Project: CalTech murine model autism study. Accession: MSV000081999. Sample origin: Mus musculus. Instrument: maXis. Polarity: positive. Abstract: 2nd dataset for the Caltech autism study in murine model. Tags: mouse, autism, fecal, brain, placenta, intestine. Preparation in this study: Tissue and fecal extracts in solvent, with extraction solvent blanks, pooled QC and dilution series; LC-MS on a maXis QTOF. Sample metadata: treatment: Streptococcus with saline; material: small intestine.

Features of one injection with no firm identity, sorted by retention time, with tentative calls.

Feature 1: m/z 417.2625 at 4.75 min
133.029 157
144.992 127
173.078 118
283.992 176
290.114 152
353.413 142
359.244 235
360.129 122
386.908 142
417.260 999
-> Tentative composition C23H38NaO5+. Another ion of the same compound would help confirm this. Some main peaks are unassigned, so the spectrum may be mixed.

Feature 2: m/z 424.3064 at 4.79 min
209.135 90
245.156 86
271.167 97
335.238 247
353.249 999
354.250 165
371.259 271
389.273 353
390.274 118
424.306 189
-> Tentative composition C24H42NO5+. Another ion of the same compound would help confirm this. Estimated probability 0.73.
Fragment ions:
- m/z 335.238 C24H31O+ (loss of H11NO4)
- m/z 353.249 C24H33O2+ (loss of H9NO3)
- m/z 371.259 C24H35O3+ (loss of 2 H2O + NH3)
- m/z 424.306 C24H42NO5+ precursor

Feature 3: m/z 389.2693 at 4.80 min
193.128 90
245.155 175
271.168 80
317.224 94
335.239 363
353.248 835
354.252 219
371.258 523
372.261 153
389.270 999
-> Likely 7-Ketodeoxycholic acid, CC(CCC(=O)O)C1CCC2C3C(=O)CC4CC(O)CCC4(C)C3CC(O)C12C (C24H38O5, [M+H-H2O]+). Class: Steroids and steroid derivatives. Estimated probability 0.71.
Fragment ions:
- m/z 245.155 C16H21O2+
- m/z 335.239 C24H31O+ (loss of 3 H2O)
- m/z 353.248 C24H33O2+ (loss of 2 H2O)
- m/z 371.258 C24H35O3+ (loss of H2O)
- m/z 389.270 C24H37O4+ precursor
Candidates, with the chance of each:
- 7-Ketodeoxycholic acid, CC(CCC(=O)O)C1CCC2C3C(=O)CC4CC(O)CCC4(C)C3CC(O)C12C as [M+H-H2O]+ (71%)
- CC(CCC(=O)O)C1CCC2C3=CCC4CC(O)CCC4(C)C3=CC(O)C21C as [M+H]+ (4%)
- something else (25%)

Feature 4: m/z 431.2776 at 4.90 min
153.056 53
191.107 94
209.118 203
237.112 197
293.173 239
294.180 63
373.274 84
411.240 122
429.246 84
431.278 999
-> Tentative composition C24H40NaO5+. Estimated probability 0.55.
Fragment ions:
- m/z 191.107 C12H15O2+
- m/z 209.118 C12H17O3+
- m/z 237.112 C13H17O4+
- m/z 293.173 C15H26NaO4+
- m/z 373.274 C24H37O3+ (loss of H3NaO2)
- m/z 431.278 C24H40NaO5+ precursor

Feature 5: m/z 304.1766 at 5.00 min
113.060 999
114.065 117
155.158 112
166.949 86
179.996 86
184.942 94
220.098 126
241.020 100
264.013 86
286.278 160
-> Tentative composition C14H26NO6+. This scan alone may not settle the call. Estimated probability 0.71.
Fragment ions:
- m/z 113.060 C6H9O2+
- m/z 220.098 C12H14NO3+ (loss of C2H12O3)
Candidates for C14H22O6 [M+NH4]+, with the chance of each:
- C=C(C)C(=O)OCCOCCOCCOC(=O)C(=C)C (27%)
- something else (73%)

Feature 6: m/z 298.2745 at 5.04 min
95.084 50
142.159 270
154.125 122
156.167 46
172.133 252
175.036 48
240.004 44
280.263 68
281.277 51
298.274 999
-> The ion is C18H36NO2+.

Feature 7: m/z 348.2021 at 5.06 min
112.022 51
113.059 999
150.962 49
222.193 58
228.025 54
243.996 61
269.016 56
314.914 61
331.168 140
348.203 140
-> Tentative composition C16H30NO7+. Estimated probability 0.58.
Fragment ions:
- m/z 113.059 C6H9O2+
- m/z 348.203 C16H30NO7+ precursor

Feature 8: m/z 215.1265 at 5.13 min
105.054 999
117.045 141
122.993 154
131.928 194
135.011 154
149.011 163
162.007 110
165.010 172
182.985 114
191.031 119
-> Small ions: 105.054 C4H9O3+.

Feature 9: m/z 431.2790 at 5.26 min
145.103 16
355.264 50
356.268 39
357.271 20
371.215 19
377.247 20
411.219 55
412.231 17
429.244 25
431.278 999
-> Tentative composition C24H40NaO5+. This scan alone may not settle the call.

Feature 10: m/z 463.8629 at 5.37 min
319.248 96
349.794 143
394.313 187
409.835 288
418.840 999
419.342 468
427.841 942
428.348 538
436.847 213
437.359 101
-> Neutral losses: 2 H2O to 427.841, CH3NO to 418.840.

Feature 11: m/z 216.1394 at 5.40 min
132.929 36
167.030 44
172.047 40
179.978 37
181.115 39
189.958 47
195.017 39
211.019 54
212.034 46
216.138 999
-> Tentative composition C14H18NO+. This scan alone may not settle the call.

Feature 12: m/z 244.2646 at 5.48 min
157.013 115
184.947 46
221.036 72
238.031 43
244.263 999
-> Tentative composition C15H34NO+. This scan alone may not settle the call.

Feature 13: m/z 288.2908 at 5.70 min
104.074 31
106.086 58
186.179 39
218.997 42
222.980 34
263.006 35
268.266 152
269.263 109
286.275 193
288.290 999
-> Tentative composition C17H38NO2+. This scan alone may not settle the call.

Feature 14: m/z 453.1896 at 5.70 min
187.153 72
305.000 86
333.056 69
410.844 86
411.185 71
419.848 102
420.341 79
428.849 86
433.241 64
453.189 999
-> The ion is C24H30NaO7+. Another ion of the same compound would help confirm this.

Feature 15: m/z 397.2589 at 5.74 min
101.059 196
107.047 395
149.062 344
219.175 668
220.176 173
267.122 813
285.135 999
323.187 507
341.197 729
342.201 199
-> The ion is C22H37O6+.

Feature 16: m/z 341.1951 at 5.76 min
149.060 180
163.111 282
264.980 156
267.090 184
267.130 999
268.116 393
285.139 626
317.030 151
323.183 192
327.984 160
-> Neutral losses: H2O to 323.183.

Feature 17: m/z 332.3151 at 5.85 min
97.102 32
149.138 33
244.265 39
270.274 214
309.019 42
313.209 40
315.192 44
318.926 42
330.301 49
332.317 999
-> Tentative composition C19H42NO3+. This scan alone may not settle the call.

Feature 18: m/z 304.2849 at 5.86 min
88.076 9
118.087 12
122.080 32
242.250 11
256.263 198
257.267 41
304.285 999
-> Tentatively N,N-bis(2-hydroxyethyl)tridecan-1-amine oxide, CCCCCCCCCCCCC[N+]([O-])(CCO)CCO or a related isomer (C17H37NO3, [M+H]+). Class: Organonitrogen compounds. Estimated probability 0.52.
Fragment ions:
- m/z 88.076 C4H10NO+
- m/z 118.087 C5H12NO2+
- m/z 256.263 C16H34NO+ (loss of CH4O2)
- m/z 304.285 C17H38NO3+ precursor
Candidates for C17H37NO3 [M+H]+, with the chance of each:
- N,N-bis(2-hydroxyethyl)tridecan-1-amine oxide, CCCCCCCCCCCCC[N+]([O-])(CCO)CCO (40%)
- something else (60%)

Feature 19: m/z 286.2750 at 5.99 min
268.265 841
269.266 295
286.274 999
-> Likely formula C17H35NO2 ([M+H]+, ion C17H36NO2+). This scan alone may not settle the call. Estimated probability 0.77.
Fragment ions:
- m/z 268.265 C17H34NO+ (loss of H2O)
- m/z 286.274 C17H36NO2+ precursor

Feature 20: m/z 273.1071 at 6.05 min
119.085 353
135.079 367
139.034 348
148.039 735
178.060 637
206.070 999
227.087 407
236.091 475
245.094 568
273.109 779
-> Small ions: 119.085 C9H11+.

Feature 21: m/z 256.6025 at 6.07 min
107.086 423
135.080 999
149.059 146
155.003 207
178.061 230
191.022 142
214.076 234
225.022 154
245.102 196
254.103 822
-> Unknown.

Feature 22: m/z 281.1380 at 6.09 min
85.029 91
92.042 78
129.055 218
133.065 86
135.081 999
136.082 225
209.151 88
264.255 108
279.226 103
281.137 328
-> Tentative composition C15H21O5+. This scan alone may not settle the call. Estimated probability 0.85.
Fragment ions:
- m/z 85.029 C4H5O2+
- m/z 129.055 C6H9O3+
- m/z 133.065 C9H9O+
- m/z 135.081 C9H11O+
- m/z 281.137 C15H21O5+ precursor

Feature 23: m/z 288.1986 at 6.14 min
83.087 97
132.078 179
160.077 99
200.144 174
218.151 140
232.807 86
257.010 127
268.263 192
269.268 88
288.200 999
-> Tentative composition C15H30NO2S+. This scan alone may not settle the call.

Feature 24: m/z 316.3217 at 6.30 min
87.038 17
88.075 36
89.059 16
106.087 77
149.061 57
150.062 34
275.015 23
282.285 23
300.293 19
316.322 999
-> Tentative composition C19H42NO2+.

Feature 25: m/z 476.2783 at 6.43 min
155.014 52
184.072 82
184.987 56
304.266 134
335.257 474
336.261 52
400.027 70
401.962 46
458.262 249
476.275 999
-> Tentative composition C23H43NO7P+.

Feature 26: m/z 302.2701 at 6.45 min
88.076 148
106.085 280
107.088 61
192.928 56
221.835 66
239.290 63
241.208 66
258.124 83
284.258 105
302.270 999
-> The ion is C17H36NO3+. This scan alone may not settle the call.

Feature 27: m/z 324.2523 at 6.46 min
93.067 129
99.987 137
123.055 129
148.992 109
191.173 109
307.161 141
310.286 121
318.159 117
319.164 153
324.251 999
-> Tentative composition C17H35NNaO3+. Another ion of the same compound would help confirm this. Some main peaks are unassigned, so the spectrum may be mixed.

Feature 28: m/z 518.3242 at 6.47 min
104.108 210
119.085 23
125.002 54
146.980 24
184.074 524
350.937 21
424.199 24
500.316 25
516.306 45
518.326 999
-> Tentatively the lipid LPC 18:3 (C26H48NO7P, [M+H]+). This scan alone may not settle the call. Estimated probability 0.55.
Fragment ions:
- m/z 104.108 C5H14NO+
- m/z 119.085 C9H11+
- m/z 184.074 C5H15NO4P+
- m/z 500.316 C26H47NO6P+ (loss of H2O)
- m/z 518.326 C26H49NO7P+ precursor

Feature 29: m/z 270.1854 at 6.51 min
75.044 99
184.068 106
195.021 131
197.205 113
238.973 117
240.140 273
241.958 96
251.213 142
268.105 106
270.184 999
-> Tentative composition C18H24NO+.

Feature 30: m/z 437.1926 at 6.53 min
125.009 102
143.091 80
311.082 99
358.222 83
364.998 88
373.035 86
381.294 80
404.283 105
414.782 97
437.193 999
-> Tentative composition C24H30NaO6+. Another ion of the same compound would help confirm this.

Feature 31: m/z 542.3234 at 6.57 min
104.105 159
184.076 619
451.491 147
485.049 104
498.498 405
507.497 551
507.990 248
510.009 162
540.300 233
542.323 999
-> The ion is C28H49NO7P+. This scan alone may not settle the call. Some main peaks are unassigned, so the spectrum may be mixed.

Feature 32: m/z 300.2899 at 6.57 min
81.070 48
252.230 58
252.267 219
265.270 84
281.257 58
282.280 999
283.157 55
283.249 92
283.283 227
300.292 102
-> Likely formula C18H37NO2 ([M+H]+, ion C18H38NO2+). Estimated probability 0.81.
Fragment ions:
- m/z 81.070 C6H9+
- m/z 282.280 C18H36NO+ (loss of H2O)
- m/z 300.292 C18H38NO2+ precursor

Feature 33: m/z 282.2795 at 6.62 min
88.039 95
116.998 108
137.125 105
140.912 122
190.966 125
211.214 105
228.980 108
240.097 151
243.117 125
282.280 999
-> Tentative composition C18H36NO+.

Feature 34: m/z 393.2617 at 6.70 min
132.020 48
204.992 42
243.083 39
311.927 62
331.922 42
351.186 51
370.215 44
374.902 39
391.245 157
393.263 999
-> Unknown.
